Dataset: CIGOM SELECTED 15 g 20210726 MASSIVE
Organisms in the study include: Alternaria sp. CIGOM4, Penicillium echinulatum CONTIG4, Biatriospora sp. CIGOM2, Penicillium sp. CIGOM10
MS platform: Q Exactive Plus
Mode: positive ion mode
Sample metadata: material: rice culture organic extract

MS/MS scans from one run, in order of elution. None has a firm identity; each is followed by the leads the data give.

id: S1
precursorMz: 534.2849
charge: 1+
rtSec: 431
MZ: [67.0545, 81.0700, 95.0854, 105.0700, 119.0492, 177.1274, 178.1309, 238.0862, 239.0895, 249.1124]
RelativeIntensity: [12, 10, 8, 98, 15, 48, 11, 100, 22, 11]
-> By mass alone: 105.0700 C8H9+, 95.0854 C7H11+, 81.0700 C6H9+, 67.0545 C5H7+.

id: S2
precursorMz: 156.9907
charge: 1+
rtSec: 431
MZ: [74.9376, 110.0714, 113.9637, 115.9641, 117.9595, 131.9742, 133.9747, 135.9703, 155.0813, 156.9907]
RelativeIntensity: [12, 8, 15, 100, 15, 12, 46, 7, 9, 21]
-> Unknown.

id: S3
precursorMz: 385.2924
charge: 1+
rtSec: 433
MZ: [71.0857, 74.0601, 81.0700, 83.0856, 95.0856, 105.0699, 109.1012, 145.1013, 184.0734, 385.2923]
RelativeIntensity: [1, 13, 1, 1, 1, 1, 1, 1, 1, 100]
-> By mass alone: 145.1013 C11H13+, 109.1012 C8H13+, 105.0699 C8H9+, 95.0856 C7H11+, 83.0856 C6H11+, 81.0700 C6H9+, 74.0601 C3H8NO+, 71.0857 C5H11+.
